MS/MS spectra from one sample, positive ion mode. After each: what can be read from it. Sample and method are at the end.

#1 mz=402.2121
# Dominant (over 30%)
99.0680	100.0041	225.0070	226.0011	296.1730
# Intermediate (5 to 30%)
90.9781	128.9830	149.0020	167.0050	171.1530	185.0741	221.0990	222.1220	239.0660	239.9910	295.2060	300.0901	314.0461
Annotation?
Reads as siloxane background ion. A better scan would help confirm this. RT = 58.7 min

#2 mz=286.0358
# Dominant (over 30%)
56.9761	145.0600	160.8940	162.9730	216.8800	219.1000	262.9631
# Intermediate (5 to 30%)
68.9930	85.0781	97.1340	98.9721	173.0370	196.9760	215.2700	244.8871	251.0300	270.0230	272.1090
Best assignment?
No confident formula. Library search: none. RT = 58.7 min

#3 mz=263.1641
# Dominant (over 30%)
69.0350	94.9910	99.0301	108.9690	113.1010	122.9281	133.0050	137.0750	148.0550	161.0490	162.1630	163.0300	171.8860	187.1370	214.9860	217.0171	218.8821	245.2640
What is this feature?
Best ion formula, uncertain: C16H23O3+. A better scan would help confirm this. Some main peaks are unassigned, so the spectrum may be mixed. RT = 58.7 min

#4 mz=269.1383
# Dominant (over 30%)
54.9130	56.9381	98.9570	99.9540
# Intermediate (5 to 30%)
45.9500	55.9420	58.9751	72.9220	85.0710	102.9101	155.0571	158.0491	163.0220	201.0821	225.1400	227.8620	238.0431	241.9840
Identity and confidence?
Best ion formula, uncertain: C14H21O5+. This ion alone may not settle the call. Some main peaks are unassigned, so the spectrum may be mixed. RT = 58.7 min

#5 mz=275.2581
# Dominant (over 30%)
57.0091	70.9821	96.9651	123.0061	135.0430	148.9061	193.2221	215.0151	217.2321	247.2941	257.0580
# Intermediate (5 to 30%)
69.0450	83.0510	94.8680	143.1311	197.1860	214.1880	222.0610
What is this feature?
No confident formula. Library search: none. RT = 58.7 min

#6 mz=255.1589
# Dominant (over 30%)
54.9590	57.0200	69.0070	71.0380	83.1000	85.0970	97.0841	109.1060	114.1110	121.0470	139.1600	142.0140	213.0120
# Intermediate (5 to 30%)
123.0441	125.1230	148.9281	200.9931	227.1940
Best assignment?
No confident formula. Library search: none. RT = 58.7 min

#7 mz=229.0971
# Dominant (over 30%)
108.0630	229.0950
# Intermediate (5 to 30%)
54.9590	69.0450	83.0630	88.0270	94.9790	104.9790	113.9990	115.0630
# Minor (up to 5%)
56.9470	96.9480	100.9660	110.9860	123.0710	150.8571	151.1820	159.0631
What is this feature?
Best ion formula, uncertain: C13H13N2O2+. RT = 58.7 min

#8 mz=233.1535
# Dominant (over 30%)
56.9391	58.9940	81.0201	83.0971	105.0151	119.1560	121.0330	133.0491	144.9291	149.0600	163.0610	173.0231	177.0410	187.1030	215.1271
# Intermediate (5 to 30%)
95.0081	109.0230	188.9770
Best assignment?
Best ion formula, uncertain: C15H21O2+. Some main peaks are unassigned, so the spectrum may be mixed. RT = 58.8 min

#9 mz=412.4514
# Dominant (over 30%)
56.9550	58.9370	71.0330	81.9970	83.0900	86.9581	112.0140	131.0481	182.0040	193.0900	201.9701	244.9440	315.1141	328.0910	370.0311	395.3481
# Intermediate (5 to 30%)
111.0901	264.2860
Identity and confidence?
No confident formula. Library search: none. RT = 58.7 min

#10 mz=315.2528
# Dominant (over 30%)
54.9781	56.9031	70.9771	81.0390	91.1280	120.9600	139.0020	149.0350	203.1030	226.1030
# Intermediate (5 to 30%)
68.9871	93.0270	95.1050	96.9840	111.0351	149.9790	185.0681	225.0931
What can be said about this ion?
Best ion formula, uncertain: C18H35O4+. Some main peaks are unassigned, so the spectrum may be mixed. RT = 58.7 min

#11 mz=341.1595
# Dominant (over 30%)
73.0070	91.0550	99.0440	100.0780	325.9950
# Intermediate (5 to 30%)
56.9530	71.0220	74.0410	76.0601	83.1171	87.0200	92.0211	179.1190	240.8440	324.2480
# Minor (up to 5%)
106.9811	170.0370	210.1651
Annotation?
Best ion formula, uncertain: C17H25O7+. RT = 58.7 min

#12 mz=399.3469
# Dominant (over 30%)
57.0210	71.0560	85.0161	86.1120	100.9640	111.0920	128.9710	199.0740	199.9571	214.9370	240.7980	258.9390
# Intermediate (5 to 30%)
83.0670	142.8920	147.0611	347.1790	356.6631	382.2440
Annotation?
Best ion formula, uncertain: C24H47O4+. A better scan would help confirm this. Some main peaks are unassigned, so the spectrum may be mixed. RT = 58.7 min

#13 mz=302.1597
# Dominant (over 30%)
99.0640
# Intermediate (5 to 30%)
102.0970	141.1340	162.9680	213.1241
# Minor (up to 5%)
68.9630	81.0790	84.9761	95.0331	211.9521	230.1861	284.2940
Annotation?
Composition C14H24NO6+; not identified further. A better scan would help confirm this. RT = 58.7 min

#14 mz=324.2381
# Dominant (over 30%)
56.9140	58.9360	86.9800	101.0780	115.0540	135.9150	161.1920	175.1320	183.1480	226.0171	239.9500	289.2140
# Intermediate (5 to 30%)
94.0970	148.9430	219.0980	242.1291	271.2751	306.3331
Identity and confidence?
No confident formula. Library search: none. RT = 58.7 min

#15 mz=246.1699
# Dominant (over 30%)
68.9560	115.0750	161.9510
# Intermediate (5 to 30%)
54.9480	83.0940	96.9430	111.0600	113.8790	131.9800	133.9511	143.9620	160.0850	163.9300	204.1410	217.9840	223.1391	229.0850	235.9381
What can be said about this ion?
Composition C12H24NO4+; not identified further. Some main peaks are unassigned, so the spectrum may be mixed. RT = 58.7 min

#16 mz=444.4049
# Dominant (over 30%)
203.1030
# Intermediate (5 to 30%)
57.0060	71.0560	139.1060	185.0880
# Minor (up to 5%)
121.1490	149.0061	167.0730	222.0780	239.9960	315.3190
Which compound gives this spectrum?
Composition C26H54NO4+; not identified further. A better scan would help confirm this. Some main peaks are unassigned, so the spectrum may be mixed. RT = 58.7 min

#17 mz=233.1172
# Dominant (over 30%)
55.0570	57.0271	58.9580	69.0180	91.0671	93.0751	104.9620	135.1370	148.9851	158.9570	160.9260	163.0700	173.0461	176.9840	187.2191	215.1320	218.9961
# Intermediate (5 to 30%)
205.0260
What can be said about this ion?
Best ion formula, uncertain: C14H17O3+. This ion alone may not settle the call. Some main peaks are unassigned, so the spectrum may be mixed. RT = 58.7 min

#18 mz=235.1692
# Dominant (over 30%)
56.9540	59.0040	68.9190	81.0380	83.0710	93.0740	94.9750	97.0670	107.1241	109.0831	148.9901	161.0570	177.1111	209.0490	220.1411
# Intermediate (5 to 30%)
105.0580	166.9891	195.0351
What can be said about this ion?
Best ion formula, uncertain: C15H23O2+. Some main peaks are unassigned, so the spectrum may be mixed. RT = 58.8 min

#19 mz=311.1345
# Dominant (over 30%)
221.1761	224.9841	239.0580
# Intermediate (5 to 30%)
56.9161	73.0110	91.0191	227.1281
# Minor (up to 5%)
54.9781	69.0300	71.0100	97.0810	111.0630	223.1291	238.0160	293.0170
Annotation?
Reads as siloxane background ion. A better scan would help confirm this. RT = 58.7 min

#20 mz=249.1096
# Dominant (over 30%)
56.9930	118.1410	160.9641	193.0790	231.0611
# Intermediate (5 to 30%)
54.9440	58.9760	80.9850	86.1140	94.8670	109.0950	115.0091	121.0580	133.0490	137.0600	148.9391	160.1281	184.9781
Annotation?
Composition C12H18NaO4+; not identified further. This ion alone may not settle the call. Some main peaks are unassigned, so the spectrum may be mixed. RT = 58.7 min

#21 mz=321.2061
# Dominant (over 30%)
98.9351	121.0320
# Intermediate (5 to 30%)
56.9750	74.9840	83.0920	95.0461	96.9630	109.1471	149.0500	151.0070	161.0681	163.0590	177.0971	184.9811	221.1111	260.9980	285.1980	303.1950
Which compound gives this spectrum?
Best ion formula, uncertain: C19H29O4+. Some main peaks are unassigned, so the spectrum may be mixed. RT = 58.7 min

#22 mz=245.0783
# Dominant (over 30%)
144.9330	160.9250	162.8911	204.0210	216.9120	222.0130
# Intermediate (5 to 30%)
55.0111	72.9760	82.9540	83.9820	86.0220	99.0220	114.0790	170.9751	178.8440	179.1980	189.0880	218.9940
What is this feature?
Best ion formula, uncertain: C12H14NaO4+. Some main peaks are unassigned, so the spectrum may be mixed. RT = 58.7 min

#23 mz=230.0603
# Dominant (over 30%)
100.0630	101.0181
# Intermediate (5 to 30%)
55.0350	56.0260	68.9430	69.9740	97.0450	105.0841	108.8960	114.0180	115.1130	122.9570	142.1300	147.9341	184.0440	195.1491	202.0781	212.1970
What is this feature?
Neutral losses: C5H7NO3 to 101.0181. No confident formula. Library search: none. RT = 58.7 min

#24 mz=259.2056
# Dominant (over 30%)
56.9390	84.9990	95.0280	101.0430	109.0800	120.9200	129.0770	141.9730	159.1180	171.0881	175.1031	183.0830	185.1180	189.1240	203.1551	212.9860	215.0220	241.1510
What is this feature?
Best ion formula, uncertain: C18H27O+. Some main peaks are unassigned, so the spectrum may be mixed. RT = 58.7 min

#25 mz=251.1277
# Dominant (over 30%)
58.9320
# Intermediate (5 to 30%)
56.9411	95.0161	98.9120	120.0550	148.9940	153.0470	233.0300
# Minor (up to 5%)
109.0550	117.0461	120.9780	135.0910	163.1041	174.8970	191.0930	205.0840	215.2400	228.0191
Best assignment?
Composition C14H19O4+; not identified further. A better scan would help confirm this. Some main peaks are unassigned, so the spectrum may be mixed. RT = 58.7 min

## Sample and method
Organism: Homo sapiens
MS platform: Orbitrap Eclipse
Method: MS/MS in quadrupole linear ion trap
Material: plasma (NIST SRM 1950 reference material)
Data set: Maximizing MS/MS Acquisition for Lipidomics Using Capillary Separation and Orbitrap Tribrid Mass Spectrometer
